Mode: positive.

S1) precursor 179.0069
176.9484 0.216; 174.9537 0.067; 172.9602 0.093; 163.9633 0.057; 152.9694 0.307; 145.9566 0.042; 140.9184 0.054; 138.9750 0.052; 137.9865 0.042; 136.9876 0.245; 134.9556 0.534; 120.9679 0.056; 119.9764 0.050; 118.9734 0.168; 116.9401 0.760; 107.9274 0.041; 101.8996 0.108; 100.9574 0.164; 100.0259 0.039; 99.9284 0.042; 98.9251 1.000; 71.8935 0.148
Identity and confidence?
Likely inorganic or metal-containing ion. (p = 0.80). RT = 12 s

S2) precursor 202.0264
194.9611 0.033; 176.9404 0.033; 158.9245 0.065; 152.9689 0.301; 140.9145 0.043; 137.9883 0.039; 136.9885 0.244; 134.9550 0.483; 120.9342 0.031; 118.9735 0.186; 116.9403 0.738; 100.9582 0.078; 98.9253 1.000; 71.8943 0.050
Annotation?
Likely inorganic or metal-containing ion. (p = 0.80). RT = 15 s

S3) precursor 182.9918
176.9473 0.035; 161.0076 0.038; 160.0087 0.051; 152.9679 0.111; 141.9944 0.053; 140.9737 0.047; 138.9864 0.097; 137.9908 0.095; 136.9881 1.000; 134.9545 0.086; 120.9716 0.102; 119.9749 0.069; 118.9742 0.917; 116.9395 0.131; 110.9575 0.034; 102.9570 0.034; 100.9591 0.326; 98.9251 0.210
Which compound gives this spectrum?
Likely inorganic or metal-containing ion. (p = 0.80). RT = 16 s

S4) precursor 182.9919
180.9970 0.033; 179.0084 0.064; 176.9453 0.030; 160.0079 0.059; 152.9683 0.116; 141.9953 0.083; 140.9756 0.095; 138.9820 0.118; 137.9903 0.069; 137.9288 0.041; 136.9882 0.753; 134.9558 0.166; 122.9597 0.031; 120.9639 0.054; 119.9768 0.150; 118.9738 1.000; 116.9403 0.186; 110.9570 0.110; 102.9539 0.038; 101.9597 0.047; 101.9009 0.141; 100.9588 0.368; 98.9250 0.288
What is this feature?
Likely inorganic or metal-containing ion. (p = 0.80). RT = 18 s

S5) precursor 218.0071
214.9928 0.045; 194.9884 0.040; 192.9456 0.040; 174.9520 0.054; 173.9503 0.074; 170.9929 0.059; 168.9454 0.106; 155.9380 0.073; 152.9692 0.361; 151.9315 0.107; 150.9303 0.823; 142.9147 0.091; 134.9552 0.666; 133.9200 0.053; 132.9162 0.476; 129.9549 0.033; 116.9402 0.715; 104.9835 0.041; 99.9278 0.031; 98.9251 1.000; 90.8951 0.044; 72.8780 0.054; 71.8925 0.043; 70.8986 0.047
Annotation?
Likely inorganic or metal-containing ion. This scan alone may not settle the call. (p = 0.78). RT = 23 s

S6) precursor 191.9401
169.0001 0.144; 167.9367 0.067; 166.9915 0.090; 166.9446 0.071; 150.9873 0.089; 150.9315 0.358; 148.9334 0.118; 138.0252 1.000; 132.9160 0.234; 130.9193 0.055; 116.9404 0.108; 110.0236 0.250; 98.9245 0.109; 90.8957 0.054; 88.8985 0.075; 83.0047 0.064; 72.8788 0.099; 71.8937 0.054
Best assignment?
Losses from the precursor: HNCO to 148.9334. RT = 24 s

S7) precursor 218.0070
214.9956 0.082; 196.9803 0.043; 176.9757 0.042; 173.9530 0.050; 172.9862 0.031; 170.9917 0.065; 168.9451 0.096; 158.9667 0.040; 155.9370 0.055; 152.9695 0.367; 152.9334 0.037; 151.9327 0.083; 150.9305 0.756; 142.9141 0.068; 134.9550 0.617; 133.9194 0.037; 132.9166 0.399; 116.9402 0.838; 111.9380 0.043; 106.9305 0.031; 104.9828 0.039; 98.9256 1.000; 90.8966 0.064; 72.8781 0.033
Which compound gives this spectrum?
Likely inorganic or metal-containing ion. (p = 0.80). RT = 24 s

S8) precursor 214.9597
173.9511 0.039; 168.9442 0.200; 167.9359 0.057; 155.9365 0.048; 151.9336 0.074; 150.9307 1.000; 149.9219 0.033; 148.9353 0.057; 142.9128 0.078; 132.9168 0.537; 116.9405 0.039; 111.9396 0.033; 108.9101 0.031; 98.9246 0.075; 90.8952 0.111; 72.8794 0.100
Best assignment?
Likely inorganic or metal-containing ion. (p = 0.80). RT = 28 s

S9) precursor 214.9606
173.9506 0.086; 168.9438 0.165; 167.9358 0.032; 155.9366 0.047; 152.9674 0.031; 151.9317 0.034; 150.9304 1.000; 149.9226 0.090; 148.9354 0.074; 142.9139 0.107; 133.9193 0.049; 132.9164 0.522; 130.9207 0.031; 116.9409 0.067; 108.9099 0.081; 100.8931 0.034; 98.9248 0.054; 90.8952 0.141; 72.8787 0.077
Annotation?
Likely inorganic or metal-containing ion. (p = 0.80). RT = 29 s

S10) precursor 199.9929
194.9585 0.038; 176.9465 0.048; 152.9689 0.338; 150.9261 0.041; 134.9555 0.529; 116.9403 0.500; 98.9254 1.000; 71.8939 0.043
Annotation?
Likely inorganic or metal-containing ion. This scan alone may not settle the call. (p = 0.70). RT = 30 s

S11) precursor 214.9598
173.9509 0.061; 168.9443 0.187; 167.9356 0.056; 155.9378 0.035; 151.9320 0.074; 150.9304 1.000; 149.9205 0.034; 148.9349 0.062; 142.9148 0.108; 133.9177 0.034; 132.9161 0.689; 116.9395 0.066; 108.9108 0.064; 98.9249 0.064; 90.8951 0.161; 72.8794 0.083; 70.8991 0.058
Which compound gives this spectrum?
Likely inorganic or metal-containing ion. (p = 0.80). RT = 31 s

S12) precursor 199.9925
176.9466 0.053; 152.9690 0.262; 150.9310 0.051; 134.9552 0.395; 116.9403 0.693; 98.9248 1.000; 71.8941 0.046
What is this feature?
Likely inorganic or metal-containing ion. This scan alone may not settle the call. (p = 0.59). RT = 34 s

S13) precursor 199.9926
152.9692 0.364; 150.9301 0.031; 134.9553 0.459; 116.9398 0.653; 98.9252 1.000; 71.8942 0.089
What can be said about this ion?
Likely inorganic or metal-containing ion. This scan alone may not settle the call. (p = 0.74). RT = 35 s

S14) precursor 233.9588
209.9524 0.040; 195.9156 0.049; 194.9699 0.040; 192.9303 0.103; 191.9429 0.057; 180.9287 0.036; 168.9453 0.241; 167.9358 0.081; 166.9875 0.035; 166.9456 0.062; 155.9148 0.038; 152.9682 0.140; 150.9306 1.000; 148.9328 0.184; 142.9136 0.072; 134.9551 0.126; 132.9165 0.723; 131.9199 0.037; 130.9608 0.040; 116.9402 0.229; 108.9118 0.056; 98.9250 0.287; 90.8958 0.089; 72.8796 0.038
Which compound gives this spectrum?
Likely inorganic or metal-containing ion. (p = 0.80). RT = 36 s

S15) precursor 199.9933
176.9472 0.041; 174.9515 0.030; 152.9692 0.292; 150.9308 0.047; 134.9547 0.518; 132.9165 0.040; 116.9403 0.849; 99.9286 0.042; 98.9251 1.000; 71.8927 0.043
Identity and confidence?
Likely inorganic or metal-containing ion. (p = 0.80). RT = 37 s

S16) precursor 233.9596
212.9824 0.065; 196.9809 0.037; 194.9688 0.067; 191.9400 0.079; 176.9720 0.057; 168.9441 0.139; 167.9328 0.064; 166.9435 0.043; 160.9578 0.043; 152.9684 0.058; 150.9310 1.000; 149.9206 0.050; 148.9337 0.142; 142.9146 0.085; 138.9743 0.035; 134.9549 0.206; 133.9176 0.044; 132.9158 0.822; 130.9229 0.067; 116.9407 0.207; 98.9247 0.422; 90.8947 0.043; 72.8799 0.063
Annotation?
Likely inorganic or metal-containing ion. (p = 0.80). RT = 38 s

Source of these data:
Acquired on: impact HD
Preparation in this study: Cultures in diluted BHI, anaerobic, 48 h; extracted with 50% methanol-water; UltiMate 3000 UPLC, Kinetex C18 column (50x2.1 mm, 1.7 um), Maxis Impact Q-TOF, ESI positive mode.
Run details: run type: pooled QC
Study: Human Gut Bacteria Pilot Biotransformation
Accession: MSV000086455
